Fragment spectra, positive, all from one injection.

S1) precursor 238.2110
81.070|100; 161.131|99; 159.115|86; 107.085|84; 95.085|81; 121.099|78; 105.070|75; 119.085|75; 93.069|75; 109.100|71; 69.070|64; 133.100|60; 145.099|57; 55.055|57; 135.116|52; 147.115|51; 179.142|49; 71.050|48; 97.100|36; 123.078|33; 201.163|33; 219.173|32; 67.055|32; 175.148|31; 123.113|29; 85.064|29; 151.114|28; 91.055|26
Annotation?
Not annotated. Elutes at 28.2 min.

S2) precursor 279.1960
233.152|100 C15H21O2+ (C2H6O lost); 151.074|89 C9H11O2+ (C8H16O lost); 187.147|72 C14H19+ (C3H8O3 lost); 215.143|70 C15H19O+ (C2H8O2 lost); 99.082|53; 279.194|42 precursor; 81.071|42 C6H9+ (C11H18O3 lost); 177.093|41; 133.099|38; 119.086|37 C9H11+ (C8H16O3 lost); 159.114|35; 71.050|34; 131.086|32; 133.062|31; 145.101|30; 105.069|28 C8H9+ (C9H18O3 lost); 95.086|24 C7H11+ (C10H16O3 lost); 147.119|22; 107.084|22 C8H11+ (C9H16O3 lost); 159.078|20; 55.055|19 C4H7+; 216.143|19; 234.158|18; 191.105|16 C12H15O2+ (C5H12O lost); 188.149|16; 85.067|14; 173.092|14; 121.099|13
Which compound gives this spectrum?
C17H27O3+; most likely C17H26O3 as [M+H]+. No structure assigned. Elutes at 28.6 min.

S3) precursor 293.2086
81.070|100 C6H9+; 55.054|94 C4H7+; 93.067|73; 67.054|67 C5H7+; 95.086|59 C7H11+ (C11H18O3 lost); 91.053|59 C7H7+; 79.055|55 C6H7+; 107.084|54 C8H11+ (C10H18O3 lost); 55.019|50 C3H3O+; 69.070|48 C5H9+; 83.082|47; 119.084|38 C9H11+ (C9H18O3 lost); 95.049|38 C6H7O+ (C12H22O2 lost); 109.100|38 C8H13+ (C10H16O3 lost); 105.071|36 C8H9+ (C10H20O3 lost); 133.100|31; 107.050|27 C7H7O+ (C11H22O2 lost); 147.116|26 C11H15+ (C7H14O3 lost); 81.035|26; 145.097|23; 83.048|22 C5H7O+; 109.063|21; 131.082|21; 151.110|20 C10H15O+ (C8H14O2 lost); 143.085|19 C11H11+ (C7H18O3 lost); 158.105|18; 173.128|15; 165.125|15 C11H17O+ (C7H12O2 lost)
Which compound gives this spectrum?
Composition C18H29O3+; not identified further. A better scan would help confirm this. Elutes at 28.8 min.

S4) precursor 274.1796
274.178|100 precursor; 188.107|70 C12H14NO+ (C5H10O lost); 160.112|69 C11H14N+ (C6H10O2 lost); 213.130|53; 171.080|41 C12H11O+ (C5H13NO lost); 206.116|37 C12H16NO2+ (C5H8 lost); 157.096|36; 145.096|35; 195.115|34 C15H15+ (C2H9NO2 lost); 256.166|33 C17H22NO+ (H2O lost); 143.087|31; 178.120|24 C11H16NO+ (C6H8O lost); 185.128|22; 170.104|20; 133.096|20; 154.085|18 C8H12NO2+ (C9H12 lost); 105.068|16 C8H9+ (C9H15NO2 lost); 173.121|15; 214.141|15; 161.126|14; 93.070|13 C7H9+ (C10H15NO2 lost); 159.115|12 C12H15+ (C5H9NO2 lost); 119.083|12; 132.081|12 C9H10N+ (C8H14O2 lost); 107.082|11; 72.044|11 C3H6NO+; 205.104|11; 91.054|10 C7H7+ (C10H17NO2 lost)
Which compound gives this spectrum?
Best ion formula, uncertain: C17H24NO2+. Elutes at 29.0 min.

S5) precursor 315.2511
57.071|100 C4H9+; 71.086|34 C5H11+; 67.055|23 C5H7+; 81.071|22 C6H9+; 55.055|18 C4H7+; 95.086|14 C7H11+; 79.055|12 C6H7+; 93.069|11 C7H9+; 69.071|8 C5H9+; 91.054|7 C7H7+; 105.069|5 C8H9+; 58.075|5; 72.089|4; 77.039|4 C6H5+; 119.087|3; 121.098|3; 107.087|3; 143.083|3; 117.068|2; 171.079|2; 123.077|2; 109.071|2; 57.032|2; 187.100|2; 82.075|2; 81.116|2; 71.049|2; 128.056|2
What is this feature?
C18H35O4+; most likely C18H34O4 as [M+H]+. No structure assigned. A better scan would help confirm this. Elutes at 29.8 min.

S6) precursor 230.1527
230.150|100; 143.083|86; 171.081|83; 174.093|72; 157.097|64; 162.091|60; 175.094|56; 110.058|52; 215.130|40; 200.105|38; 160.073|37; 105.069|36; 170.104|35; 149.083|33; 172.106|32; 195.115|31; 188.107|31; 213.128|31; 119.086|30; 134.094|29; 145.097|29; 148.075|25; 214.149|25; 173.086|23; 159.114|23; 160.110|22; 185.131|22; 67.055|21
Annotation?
Mass differences fit H2O + NH3 to 195.115, C3H6 to 188.107, C3H9N to 171.081, C5H8 to 162.091. Low-mass fragments fit 119.086 C9H11+, 67.055 C5H7+. Elutes at 30.1 min.

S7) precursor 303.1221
91.054|100 C7H7+; 105.070|27 C8H9+ (C9H10O5 lost); 107.086|18 C8H11+ (C9H8O5 lost); 81.071|18 C6H9+; 79.055|17 C6H7+; 93.070|16 C7H9+; 165.067|13; 119.084|11 C9H11+ (C8H8O5 lost); 92.058|9; 209.058|8 C14H9O2+ (C3H10O3 lost); 65.039|8 C5H5+; 55.056|7; 117.070|6 C9H9+ (C8H10O5 lost); 255.061|6; 153.071|6 C12H9+ (C5H10O5 lost); 129.066|6; 121.064|6 C8H9O+ (C9H10O4 lost); 115.053|6 C9H7+ (C8H12O5 lost); 181.062|6 C13H9O+ (C4H10O4 lost); 95.085|6 C7H11+; 77.039|6 C6H5+; 133.096|6; 67.054|6 C5H7+; 145.097|5; 155.081|5; 182.071|4; 210.066|4; 121.101|4
Which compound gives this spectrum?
Best ion formula, uncertain: C17H19O5+. Elutes at 30.4 min.

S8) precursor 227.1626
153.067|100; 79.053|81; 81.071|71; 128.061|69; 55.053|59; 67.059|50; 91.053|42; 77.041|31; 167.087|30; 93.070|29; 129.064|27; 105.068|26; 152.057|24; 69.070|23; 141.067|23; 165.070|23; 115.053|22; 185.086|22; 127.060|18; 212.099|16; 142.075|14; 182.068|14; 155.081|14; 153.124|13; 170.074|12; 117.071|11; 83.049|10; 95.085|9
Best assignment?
Composition C13H23O3+; not identified further. A better scan would help confirm this. Much of the strong signal is not assigned to this ion. Elutes at 30.4 min.

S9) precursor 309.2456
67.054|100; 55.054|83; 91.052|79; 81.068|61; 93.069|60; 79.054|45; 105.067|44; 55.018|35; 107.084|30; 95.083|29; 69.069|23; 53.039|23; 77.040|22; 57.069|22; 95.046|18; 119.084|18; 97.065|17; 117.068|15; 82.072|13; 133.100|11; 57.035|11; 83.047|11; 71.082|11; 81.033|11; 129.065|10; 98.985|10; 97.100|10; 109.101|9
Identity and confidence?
Low-mass fragments fit 109.101 C8H13+, 97.100 C7H13+, 97.065 C6H9O+, 79.054 C6H7+, 69.069 C5H9+, 67.054 C5H7+, 57.069 C4H9+, 55.054 C4H7+, 55.018 C3H3O+, 53.039 C4H5+. Elutes at 30.5 min.

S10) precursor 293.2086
221.116|100 C13H17O3+ (C5H12 lost); 55.018|89 C3H3O+; 161.094|86 C11H13O+ (C7H16O2 lost); 111.079|85 C7H11O+ (C11H18O2 lost); 57.071|74 C4H9+; 55.055|59 C4H7+; 203.105|38; 165.053|36 C9H9O3+ (C9H20 lost); 93.069|34 C7H9+; 107.084|33 C8H11+ (C10H18O3 lost); 95.084|29 C7H11+ (C11H18O3 lost); 121.099|29; 163.109|29; 81.070|25 C6H9+; 69.070|24 C5H9+; 91.056|23; 145.099|23; 83.086|23 C6H11+; 67.055|22 C5H7+; 175.113|22; 119.083|22; 133.099|21; 105.069|20 C8H9+ (C10H20O3 lost); 173.132|19 C13H17+ (C5H12O3 lost); 131.085|18; 95.048|18 C6H7O+ (C12H22O2 lost); 109.098|18; 179.104|18
What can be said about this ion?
C18H29O3+; most likely C18H28O3 as [M+H]+. No structure assigned. Elutes at 30.5 min.

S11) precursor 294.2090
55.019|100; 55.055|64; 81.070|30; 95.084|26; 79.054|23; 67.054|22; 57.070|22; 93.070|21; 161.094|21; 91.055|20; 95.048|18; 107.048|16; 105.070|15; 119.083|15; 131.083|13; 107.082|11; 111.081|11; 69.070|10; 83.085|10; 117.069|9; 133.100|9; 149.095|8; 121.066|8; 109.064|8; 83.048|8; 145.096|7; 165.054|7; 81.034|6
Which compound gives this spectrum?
Ranked ion formulas (unconfirmed): C14H32NO3S+, score 0.13. Low-mass fragments fit 111.081 C7H11O+, 105.070 C8H9+, 93.070 C7H9+, 91.055 C7H7+, 83.085 C6H11+, 81.070 C6H9+, 81.034 C5H5O+, 79.054 C6H7+, 69.070 C5H9+, 67.054 C5H7+, 57.070 C4H9+, 55.055 C4H7+, 55.019 C3H3O+. Often a marker: 91.055 (benzyl or tropylium); isomers are possible. Elutes at 30.7 min.

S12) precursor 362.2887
67.055|100 C5H7+; 55.055|74 C4H7+; 109.100|58 C8H13+; 79.054|35 C6H7+; 81.070|34 C6H9+; 83.085|22 C6H11+; 97.100|18 C7H13+; 95.086|18 C7H11+; 69.071|17 C5H9+; 91.054|16 C7H7+; 93.070|15 C7H9+; 107.084|14 C8H11+; 105.069|13 C8H9+; 57.034|12 C3H5O+; 125.094|9; 59.050|9; 119.084|9 C9H11+; 71.085|8 C5H11+; 71.048|7 C4H7O+; 81.031|6; 57.069|5 C4H9+; 55.018|5 C3H3O+; 131.084|5; 121.100|4; 53.038|4 C4H5+; 82.074|4; 95.050|4 C6H7O+; 117.066|4
Annotation?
Tentatively the lipid FA 18:1;O3 methyl ester (C19H36O5, [M+NH4]+). Elutes at 30.7 min.

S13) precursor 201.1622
184.111|100; 105.070|57 C8H9+ (C7H12 lost); 91.054|47 C7H7+ (C8H14 lost); 145.099|30; 117.069|30 C9H9+ (C6H12 lost); 185.117|27; 79.055|26 C6H7+ (C9H14 lost); 131.083|22; 170.095|21; 93.068|20 C7H9+ (C8H12 lost); 119.085|19 C9H11+ (C6H10 lost); 55.054|18 C4H7+ (C11H14 lost); 129.068|18; 143.085|17 C11H11+ (C4H10 lost); 158.094|15; 115.053|15 C9H7+ (C6H14 lost); 128.060|14; 77.039|14 C6H5+ (C9H16 lost); 130.075|14; 157.099|13 C12H13+ (C3H8 lost); 159.115|11 C12H15+ (C3H6 lost); 186.129|10; 81.070|9 C6H9+ (C9H12 lost); 116.056|9; 142.074|6; 107.083|6; 69.069|5 C5H9+ (C10H12 lost); 184.228|5
Which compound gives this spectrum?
Best ion formula, uncertain: C15H21+. Elutes at 30.9 min.

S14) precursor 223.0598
78.047|100; 77.039|53 C6H5+ (C5H6O5 lost); 133.027|35 C8H5O2+ (C3H6O3 lost); 134.036|30; 105.032|25 C7H5O+ (C4H6O4 lost); 107.049|23 C7H7O+ (C4H4O4 lost); 162.031|21; 106.042|17; 123.042|17 C7H7O2+ (C4H4O3 lost); 105.068|15; 91.053|12 C7H7+ (C4H4O5 lost); 79.054|12 C6H7+ (C5H4O5 lost); 67.057|11; 66.048|11; 179.034|10 C9H7O4+ (C2H4O lost); 132.018|9; 81.031|9; 92.056|9; 93.068|9 C7H9+ (C4H2O5 lost); 94.041|9; 76.033|9; 89.036|8; 180.037|7; 207.023|7; 150.022|6; 104.024|6; 81.066|5; 94.075|5
What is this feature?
[M+H]+ of C11H10O5; probably Isofraxidin, COc1cc2ccc(=O)oc2c(OC)c1O or a near isomer. Elutes at 31.0 min.
Chance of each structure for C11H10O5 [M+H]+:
- Isofraxidin, COc1cc2ccc(=O)oc2c(OC)c1O: 8%
- Fraxidin, COc1cc2ccc(=O)oc2c(O)c1OC: 8%
- not listed: 84%

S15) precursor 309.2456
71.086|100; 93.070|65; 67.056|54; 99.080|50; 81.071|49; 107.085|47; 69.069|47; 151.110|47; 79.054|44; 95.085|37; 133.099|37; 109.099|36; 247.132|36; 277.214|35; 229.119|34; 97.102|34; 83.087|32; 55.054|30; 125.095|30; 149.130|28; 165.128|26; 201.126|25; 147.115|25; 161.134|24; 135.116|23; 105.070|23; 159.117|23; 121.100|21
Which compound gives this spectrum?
Low-mass fragments fit 165.128 C11H17O+, 107.085 C8H11+, 105.070 C8H9+, 97.102 C7H13+, 95.085 C7H11+, 93.070 C7H9+, 79.054 C6H7+, 71.086 C5H11+, 69.069 C5H9+, 55.054 C4H7+. Elutes at 31.1 min.

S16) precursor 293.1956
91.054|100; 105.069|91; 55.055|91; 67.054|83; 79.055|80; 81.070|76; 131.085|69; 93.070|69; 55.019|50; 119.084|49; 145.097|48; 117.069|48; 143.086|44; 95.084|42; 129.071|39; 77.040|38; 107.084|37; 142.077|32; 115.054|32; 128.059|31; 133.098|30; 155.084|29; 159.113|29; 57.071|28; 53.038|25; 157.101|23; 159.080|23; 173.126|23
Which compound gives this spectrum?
Ranked ion formulas (unconfirmed): C14H29O6+, score 0.36; C15H25N4O2+, score 0.30. Low-mass fragments fit 117.069 C9H9+, 105.069 C8H9+, 93.070 C7H9+, 91.054 C7H7+, 81.070 C6H9+, 79.055 C6H7+, 67.054 C5H7+, 55.055 C4H7+, 55.019 C3H3O+. Often a marker: 91.054 (benzyl or tropylium); isomers are possible. Elutes at 31.2 min.

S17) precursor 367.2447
81.070|100 C6H9+; 55.017|93 C3H3O+; 93.070|88 C7H9+; 57.069|79 C4H9+; 95.086|77 C7H11+; 109.097|77; 107.084|65 C8H11+; 119.084|64; 367.245|62 precursor; 67.058|50; 159.110|48; 135.077|46 C7H12NaO+; 109.059|38; 192.088|38; 163.097|36; 69.070|36 C5H9+; 95.047|36 C4H8NaO+; 79.054|36 C6H7+; 121.092|35; 71.050|35 C4H7O+; 111.042|35 C4H8NaO2+; 131.086|35; 121.068|32; 57.032|31; 55.056|31; 97.097|31; 133.103|28; 124.115|27
Identity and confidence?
Tentatively the lipid FA 19:1;O3 (C19H36O5, [M+Na]+). Another ion of the same compound would help confirm this. Elutes at 31.2 min.

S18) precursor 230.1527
230.152|100 precursor; 91.054|20 C7H7+ (C8H13NO lost); 155.084|13 C12H11+ (C3H9NO lost); 143.083|11; 157.102|9; 105.070|9 C8H9+ (C7H11NO lost); 183.116|8 C14H15+ (CH5NO lost); 168.093|7; 156.089|6; 138.071|6; 142.073|6; 185.132|6 C14H17+ (CH3NO lost); 141.066|6; 160.073|5; 174.087|5; 215.131|5; 153.069|5 C12H9+ (C3H11NO lost); 129.070|5; 119.082|5; 79.055|5 C6H7+ (C9H13NO lost); 133.099|4; 67.057|4; 131.085|4; 202.133|3; 117.068|3 C9H9+ (C6H11NO lost); 124.074|3 C7H10NO+ (C8H10 lost); 93.070|3 C7H9+ (C8H11NO lost); 159.111|3
What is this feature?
Best ion formula, uncertain: C15H20NO+. Elutes at 31.2 min.

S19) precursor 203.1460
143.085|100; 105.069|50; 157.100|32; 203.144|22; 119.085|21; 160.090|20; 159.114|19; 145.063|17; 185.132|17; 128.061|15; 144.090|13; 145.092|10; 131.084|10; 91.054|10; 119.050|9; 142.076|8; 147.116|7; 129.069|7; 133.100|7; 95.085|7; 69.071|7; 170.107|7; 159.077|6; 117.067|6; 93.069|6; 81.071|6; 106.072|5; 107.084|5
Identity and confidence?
Low-mass fragments fit 69.071 C5H9+. Elutes at 31.3 min.

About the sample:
Organism or sample type: Sarcandra hainanensis
Instrument: 6520B Q-TOF LC/MS
Preparation in this study: Plant extract analysed by UPLC-MS/MS on an Agilent 6520B Q-TOF in positive mode, with separate acquisitions for precursor ranges 200-400, 400-600 and 600-1000.
Sample metadata: material: plant extract
Study: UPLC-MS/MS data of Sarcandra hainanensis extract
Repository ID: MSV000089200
